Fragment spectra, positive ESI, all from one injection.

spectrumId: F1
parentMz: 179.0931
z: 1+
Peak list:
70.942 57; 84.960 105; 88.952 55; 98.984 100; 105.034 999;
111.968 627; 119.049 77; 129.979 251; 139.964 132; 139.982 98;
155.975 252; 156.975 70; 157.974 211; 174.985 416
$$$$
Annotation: Ion formula probably C7H15O5+. This spectrum alone may not be enough to confirm it. Some main peaks are unassigned, so the spectrum may be mixed. Retention time: 3 s.

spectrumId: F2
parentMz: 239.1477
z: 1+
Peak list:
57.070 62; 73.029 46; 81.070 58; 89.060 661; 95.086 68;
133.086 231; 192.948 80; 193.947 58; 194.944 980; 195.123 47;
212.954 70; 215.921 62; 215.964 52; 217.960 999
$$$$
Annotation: Composition C10H23O6+; not identified further. Some main peaks are unassigned, so the spectrum may be mixed. Retention time: 10 s.

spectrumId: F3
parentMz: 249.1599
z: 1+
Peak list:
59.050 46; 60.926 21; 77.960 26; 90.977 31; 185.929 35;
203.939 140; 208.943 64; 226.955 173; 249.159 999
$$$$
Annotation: Reads as inorganic or metal-containing ion. Retention time: 15 s.

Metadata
MS platform: Q Exactive
Sample: method: C18 RP UHPLC, positive LC-MS/MS, Q Exactive; run type: blank
Dataset: Kulomo-related molecule 94NPD1
